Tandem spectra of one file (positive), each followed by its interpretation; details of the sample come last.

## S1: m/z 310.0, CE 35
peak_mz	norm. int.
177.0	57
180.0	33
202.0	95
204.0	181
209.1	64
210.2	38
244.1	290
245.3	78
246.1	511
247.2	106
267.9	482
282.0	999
Likely inorganic or metal-containing ion. A better scan would help confirm this. (p = 0.78). tR 55.5 min.

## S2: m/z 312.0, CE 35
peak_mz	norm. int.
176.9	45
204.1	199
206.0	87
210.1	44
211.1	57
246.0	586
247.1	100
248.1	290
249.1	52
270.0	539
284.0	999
Likely inorganic or metal-containing ion. A better scan would help confirm this. (p = 0.78). tR 55.5 min.

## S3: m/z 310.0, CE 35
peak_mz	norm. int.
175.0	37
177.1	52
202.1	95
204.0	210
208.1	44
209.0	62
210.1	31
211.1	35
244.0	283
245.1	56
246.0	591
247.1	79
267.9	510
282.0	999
Likely inorganic or metal-containing ion. A better scan would help confirm this. (p = 0.78). tR 55.5 min.

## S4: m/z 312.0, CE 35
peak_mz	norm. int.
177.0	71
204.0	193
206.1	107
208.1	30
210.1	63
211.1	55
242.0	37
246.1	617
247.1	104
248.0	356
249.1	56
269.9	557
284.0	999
Likely inorganic or metal-containing ion. A better scan would help confirm this. (p = 0.78). tR 55.5 min.

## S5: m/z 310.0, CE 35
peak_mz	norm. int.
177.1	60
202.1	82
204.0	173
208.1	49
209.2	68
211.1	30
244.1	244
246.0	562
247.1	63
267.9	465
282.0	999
Likely inorganic or metal-containing ion. A better scan would help confirm this. (p = 0.78). tR 55.5 min.

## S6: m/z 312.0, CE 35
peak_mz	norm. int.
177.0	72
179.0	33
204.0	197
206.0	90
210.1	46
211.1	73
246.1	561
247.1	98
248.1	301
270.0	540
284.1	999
Likely inorganic or metal-containing ion. A better scan would help confirm this. (p = 0.78). tR 55.6 min.

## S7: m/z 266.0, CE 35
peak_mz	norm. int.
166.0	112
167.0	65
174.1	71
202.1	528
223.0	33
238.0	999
Likely inorganic or metal-containing ion. A better scan would help confirm this. (p = 0.78). tR 55.6 min.

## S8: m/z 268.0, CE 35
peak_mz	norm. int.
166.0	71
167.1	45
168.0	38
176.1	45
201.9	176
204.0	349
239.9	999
Likely inorganic or metal-containing ion. A better scan would help confirm this. (p = 0.78). tR 55.6 min.

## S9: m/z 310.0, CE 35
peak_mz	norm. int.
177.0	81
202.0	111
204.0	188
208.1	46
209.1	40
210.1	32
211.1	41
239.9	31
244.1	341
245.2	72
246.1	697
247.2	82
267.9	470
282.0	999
Likely inorganic or metal-containing ion. A better scan would help confirm this. (p = 0.78). tR 55.6 min.

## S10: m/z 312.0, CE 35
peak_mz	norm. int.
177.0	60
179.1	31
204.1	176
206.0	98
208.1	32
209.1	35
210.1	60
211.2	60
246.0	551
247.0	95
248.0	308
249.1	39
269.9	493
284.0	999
Likely inorganic or metal-containing ion. A better scan would help confirm this. (p = 0.78). tR 55.6 min.

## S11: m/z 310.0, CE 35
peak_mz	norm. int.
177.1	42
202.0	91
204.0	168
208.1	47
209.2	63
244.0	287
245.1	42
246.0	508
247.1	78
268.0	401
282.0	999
Likely inorganic or metal-containing ion. A better scan would help confirm this. (p = 0.78). tR 55.6 min.

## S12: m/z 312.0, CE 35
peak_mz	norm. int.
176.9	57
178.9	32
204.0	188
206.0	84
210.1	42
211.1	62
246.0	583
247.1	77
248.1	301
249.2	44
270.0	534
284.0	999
Likely inorganic or metal-containing ion. A better scan would help confirm this. (p = 0.78). tR 55.6 min.

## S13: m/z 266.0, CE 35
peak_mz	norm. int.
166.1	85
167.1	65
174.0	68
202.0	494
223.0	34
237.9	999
Likely inorganic or metal-containing ion. A better scan would help confirm this. (p = 0.78). tR 55.6 min.

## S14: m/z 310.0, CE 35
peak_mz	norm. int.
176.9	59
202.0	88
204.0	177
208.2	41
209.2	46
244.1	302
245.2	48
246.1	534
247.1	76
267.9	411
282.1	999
Likely inorganic or metal-containing ion. A better scan would help confirm this. (p = 0.78). tR 55.6 min.

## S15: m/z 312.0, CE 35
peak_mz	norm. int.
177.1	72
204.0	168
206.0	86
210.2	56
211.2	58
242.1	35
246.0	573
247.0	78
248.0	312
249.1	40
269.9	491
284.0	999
Likely inorganic or metal-containing ion. A better scan would help confirm this. (p = 0.78). tR 55.6 min.

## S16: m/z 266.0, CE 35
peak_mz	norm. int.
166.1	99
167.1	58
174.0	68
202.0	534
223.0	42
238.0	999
Likely inorganic or metal-containing ion. A better scan would help confirm this. (p = 0.78). tR 55.6 min.

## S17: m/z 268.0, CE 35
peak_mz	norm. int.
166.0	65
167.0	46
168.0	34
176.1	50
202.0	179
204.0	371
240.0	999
Likely inorganic or metal-containing ion. A better scan would help confirm this. (p = 0.78). tR 55.6 min.

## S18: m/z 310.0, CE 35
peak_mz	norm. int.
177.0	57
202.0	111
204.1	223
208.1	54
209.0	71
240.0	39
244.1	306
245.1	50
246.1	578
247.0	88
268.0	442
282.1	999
Likely inorganic or metal-containing ion. A better scan would help confirm this. (p = 0.78). tR 55.6 min.

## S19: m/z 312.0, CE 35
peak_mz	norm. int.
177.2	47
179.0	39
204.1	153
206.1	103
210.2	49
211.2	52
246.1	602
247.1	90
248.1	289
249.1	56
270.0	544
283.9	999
Likely inorganic or metal-containing ion. A better scan would help confirm this. (p = 0.78). tR 55.7 min.

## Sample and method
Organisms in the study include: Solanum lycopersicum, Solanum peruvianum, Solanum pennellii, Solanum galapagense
Acquired on: LTQ-FT (Thermo Fisher Scientific)
This injection: cultivar: LA1777; organism: Solanum habrochaites; tissue: fruit
Project: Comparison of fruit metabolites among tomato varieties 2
